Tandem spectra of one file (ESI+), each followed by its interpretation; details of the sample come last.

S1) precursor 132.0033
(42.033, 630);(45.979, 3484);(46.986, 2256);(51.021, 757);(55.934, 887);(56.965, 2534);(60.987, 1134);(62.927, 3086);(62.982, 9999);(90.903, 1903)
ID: Reads as inorganic or metal-containing ion. Confidence 0.80. Elutes at 487 s.

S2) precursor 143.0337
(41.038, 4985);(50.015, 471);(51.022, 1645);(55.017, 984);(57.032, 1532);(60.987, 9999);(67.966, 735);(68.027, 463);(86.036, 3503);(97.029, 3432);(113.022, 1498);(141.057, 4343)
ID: Likely formula C6H6O4 ([M+H]+, ion C6H7O4+). Much of the strong signal is not assigned to this ion. Elutes at 486 s.

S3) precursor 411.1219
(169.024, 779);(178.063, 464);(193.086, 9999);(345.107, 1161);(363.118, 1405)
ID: Mass differences fit CH4S to 363.118. Fragments with one fitting formula: 169.024 C6H5N2O4+. Elutes at 489 s.

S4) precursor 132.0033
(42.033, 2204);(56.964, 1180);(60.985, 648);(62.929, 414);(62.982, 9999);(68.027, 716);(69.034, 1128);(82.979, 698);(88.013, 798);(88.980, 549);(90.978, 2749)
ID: Reads as inorganic or metal-containing ion. Confidence 0.80. Elutes at 487 s.

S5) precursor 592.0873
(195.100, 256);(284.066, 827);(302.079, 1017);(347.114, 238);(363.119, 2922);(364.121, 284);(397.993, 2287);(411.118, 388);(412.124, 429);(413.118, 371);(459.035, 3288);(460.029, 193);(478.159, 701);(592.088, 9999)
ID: Likely Leporizine A, CC1OC2=C(C(=O)C3(O)C(C2)N2C(=O)C45SSSC2(C(=O)N4C2Nc4ccccc4C2(O)C5O)C3O)C1(C)C or a close isomer (C25H25N3O8S3, [M+H]+). Likely class: Indoles and derivatives. Confidence 0.75. Elutes at 491 s.
Assigned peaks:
m/z 284.066 C14H10N3O4+
m/z 302.079 C11H16N3O5S+
m/z 411.118 C22H23N2O2S2+
m/z 459.035 C17H19N2O7S3+
m/z 592.088 precursor
Ranked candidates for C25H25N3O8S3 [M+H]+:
Leporizine A, CC1OC2=C(C(=O)C3(O)C(C2)N2C(=O)C45SSSC2(C(=O)N4C2Nc4ccccc4C2(O)C5O)C3O)C1(C)C, p=0.75
something else, p=0.25

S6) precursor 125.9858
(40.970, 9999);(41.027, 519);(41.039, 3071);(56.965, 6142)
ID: Reads as inorganic or metal-containing ion. Confidence 0.80. Elutes at 485 s.

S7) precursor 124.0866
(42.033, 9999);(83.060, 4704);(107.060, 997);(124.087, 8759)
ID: Ion formula C6H10N3+; adduct and structure open. A better scan would help confirm this. Confidence 0.96. Elutes at 486 s.
Assigned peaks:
m/z 42.033 C2H4N+
m/z 83.060 C4H7N2+
m/z 107.060 C6H7N2+
m/z 124.087 precursor

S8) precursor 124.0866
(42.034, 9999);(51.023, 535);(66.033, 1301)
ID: Likely formula C6H9N3 ([M+H]+, ion C6H10N3+). Confidence 0.81. Elutes at 490 s.
Assigned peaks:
m/z 42.034 C2H4N+
m/z 51.023 C4H3+
m/z 66.033 C4H4N+
Ranked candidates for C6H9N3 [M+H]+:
2-amino-4,6-dimethylpyrimidine, Cc1cc(C)nc(N)n1, p=0.33
2,5-dimethylpyrimidin-4-amine, Cc1ncc(C)c(N)n1, p=0.11
something else, p=0.56

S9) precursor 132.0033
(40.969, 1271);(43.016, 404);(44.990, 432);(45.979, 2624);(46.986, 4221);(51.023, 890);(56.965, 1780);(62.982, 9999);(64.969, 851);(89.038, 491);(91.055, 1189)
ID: Reads as inorganic or metal-containing ion. Confidence 0.80. Elutes at 484 s.

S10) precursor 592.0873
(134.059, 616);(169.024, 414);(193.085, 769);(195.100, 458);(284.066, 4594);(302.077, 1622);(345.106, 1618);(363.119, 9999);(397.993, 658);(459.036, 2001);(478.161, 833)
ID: Ion formula C25H26N3O8S3+; adduct and structure open. Elutes at 492 s.

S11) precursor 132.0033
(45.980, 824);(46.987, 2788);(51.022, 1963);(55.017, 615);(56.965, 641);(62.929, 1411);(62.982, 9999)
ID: Reads as inorganic or metal-containing ion. Confidence 0.80. Elutes at 491 s.

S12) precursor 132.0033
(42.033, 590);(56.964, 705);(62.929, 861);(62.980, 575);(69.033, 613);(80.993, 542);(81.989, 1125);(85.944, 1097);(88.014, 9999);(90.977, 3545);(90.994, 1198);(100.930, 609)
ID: Reads as inorganic or metal-containing ion. A better scan would help confirm this. Confidence 0.78. Elutes at 487 s.

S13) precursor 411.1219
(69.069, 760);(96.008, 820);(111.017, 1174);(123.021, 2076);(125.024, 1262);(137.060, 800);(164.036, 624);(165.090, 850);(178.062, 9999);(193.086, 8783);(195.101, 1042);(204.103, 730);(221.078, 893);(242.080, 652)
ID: Fragments with one fitting formula: 137.060 C8H9O2+, 96.008 C4H2NO2+. Elutes at 489 s.

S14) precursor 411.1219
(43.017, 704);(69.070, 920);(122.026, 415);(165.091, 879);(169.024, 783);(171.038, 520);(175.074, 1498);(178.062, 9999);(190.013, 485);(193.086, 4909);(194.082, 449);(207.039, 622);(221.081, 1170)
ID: Fragments with one fitting formula: 169.024 C6H5N2O4+, 165.091 C10H13O2+, 69.070 C5H9+, 43.017 C2H3O+. Elutes at 489 s.

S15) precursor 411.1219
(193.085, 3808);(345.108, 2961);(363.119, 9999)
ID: Formula candidates: C18H23N2O7S+, score 0.46. Mass differences fit CH4S to 363.119. Elutes at 489 s.

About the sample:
Sample origin: Aspergillus section Flavi
Instrument: Agilent Quadrupole Time-of-Flight LC/MS
Medium: Czapek yeast agar (CYA)
Time: 7 days
Material: agar culture plugs
Extract: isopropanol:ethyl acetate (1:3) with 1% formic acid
Title: Chemodiversity in Aspergillus section Flavi
MassIVE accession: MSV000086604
